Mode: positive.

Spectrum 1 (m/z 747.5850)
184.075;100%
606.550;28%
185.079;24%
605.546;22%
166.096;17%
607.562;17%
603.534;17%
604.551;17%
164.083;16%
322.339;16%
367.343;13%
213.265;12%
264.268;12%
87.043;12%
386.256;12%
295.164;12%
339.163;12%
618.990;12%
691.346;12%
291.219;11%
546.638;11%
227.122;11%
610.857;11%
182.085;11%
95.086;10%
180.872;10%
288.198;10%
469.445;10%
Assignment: Small ions: 95.086 C7H11+, 87.043 C4H7O2+. RT = 560 s

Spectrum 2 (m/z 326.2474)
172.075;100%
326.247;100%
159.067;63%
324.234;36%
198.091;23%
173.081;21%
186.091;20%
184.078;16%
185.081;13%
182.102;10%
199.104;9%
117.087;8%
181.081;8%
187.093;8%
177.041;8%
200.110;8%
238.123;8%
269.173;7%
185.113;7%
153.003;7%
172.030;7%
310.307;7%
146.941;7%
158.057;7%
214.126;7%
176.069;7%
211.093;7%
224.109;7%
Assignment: Composition C22H32NO+; not identified further. A better scan would help confirm this. RT = 435 s.
Candidates for C22H31NO [M+H]+, with the chance of each: 5% 2-[(Z)-dodec-7-enyl]-1-methylquinolin-4-one, CCCCC=CCCCCCCc1cc(=O)c2ccccc2n1C; 5% 2-[(Z)-dodec-5-enyl]-1-methylquinolin-4-one, CCCCCCC=CCCCCc1cc(=O)c2ccccc2n1C; 4% 3-[(E)-dodec-1-enyl]-2-methyl-1H-quinolin-4-one, CCCCCCCCCCC=Cc1c(C)[nH]c2ccccc2c1=O; 3% 2-[(Z)-dodec-3-enyl]-1-methylquinolin-4-one, CCCCCCCCC=CCCc1cc(=O)c2ccccc2n1C; 83% something else
Fragment ions: m/z 172.075 C11H10NO+; m/z 186.091 C12H12NO+; m/z 198.091 C13H12NO+; m/z 326.247 C22H32NO+ (precursor)

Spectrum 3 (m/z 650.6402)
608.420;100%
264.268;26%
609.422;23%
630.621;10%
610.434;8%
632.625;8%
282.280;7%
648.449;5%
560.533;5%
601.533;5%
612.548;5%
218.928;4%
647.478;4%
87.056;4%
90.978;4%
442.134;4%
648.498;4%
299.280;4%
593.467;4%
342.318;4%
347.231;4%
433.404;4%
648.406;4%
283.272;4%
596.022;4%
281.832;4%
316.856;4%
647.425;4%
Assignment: Ion formula probably C42H84NO3+. A better scan would help confirm this. Much of the strong signal is not assigned to this ion. RT = 705 s

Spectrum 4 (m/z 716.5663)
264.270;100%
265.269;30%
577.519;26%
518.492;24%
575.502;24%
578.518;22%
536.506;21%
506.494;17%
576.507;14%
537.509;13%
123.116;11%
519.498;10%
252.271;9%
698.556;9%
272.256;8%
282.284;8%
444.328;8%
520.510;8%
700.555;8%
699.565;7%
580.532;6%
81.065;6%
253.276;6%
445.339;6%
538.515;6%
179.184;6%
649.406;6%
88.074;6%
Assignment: C40H78NO9+; most likely C40H77NO9 as [M+H]+. No structure assigned. RT = 637 s.
Fragment ions: m/z 123.116 C9H15+; m/z 264.270 C18H34N+; m/z 506.494 C33H64NO2+; m/z 518.492 C34H64NO2+; m/z 520.510 C34H66NO2+; m/z 536.506 C34H66NO3+; m/z 575.502 C37H67O4+; m/z 577.519 C37H69O4+; m/z 578.518 C36H68NO4+; m/z 580.532 C36H70NO4+; m/z 698.556 C40H76NO8+ (loss of H2O)

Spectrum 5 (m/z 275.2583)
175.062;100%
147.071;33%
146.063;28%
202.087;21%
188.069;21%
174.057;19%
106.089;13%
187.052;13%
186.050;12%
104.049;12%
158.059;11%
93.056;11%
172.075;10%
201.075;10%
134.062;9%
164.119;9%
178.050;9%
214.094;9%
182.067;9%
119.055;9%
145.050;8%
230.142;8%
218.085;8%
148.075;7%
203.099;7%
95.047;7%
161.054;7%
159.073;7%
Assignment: Ion formula probably C16H35O3+. Another ion of the same compound would help confirm this. Much of the strong signal is not assigned to this ion. RT = 538 s

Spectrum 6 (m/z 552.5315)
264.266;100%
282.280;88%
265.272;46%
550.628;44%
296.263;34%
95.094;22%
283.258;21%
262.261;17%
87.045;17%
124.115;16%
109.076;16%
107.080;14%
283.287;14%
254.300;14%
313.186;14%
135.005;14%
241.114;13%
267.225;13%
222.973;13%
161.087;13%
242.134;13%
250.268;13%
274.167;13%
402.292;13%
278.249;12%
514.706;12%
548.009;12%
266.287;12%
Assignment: Ion formula probably C35H70NO3+. Much of the strong signal is not assigned to this ion. RT = 615 s

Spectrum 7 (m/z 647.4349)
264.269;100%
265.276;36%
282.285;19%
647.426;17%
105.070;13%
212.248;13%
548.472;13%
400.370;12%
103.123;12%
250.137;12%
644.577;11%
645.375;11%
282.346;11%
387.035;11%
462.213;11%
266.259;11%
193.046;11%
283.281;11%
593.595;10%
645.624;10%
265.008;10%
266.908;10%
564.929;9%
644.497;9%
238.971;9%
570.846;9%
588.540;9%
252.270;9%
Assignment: Small ions: 105.070 C8H9+, 103.123 C5H15N2+. RT = 682 s

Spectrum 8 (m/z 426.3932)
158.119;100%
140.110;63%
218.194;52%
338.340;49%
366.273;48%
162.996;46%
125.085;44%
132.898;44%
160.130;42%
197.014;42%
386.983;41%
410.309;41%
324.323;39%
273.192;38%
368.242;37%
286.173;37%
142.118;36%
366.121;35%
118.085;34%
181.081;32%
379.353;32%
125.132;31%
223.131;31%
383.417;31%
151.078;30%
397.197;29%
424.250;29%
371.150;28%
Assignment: Small ions: 125.132 C9H17+, 118.085 C5H12NO2+. RT = 625 s

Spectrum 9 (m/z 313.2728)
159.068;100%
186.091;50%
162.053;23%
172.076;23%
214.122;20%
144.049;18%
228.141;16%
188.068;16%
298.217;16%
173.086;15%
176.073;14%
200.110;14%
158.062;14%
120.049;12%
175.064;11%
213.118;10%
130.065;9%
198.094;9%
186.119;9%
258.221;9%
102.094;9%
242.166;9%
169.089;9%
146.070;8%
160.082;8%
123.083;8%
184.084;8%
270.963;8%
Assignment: No confident match or formula. RT = 424 s

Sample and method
Source given for the study: Homo sapiens
Mass spectrometer: maXis
Preparation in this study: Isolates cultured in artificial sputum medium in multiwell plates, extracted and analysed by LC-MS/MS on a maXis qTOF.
Material: culture
Medium: artificial sputum medium
Study: CF Strains ASM Media
MassIVE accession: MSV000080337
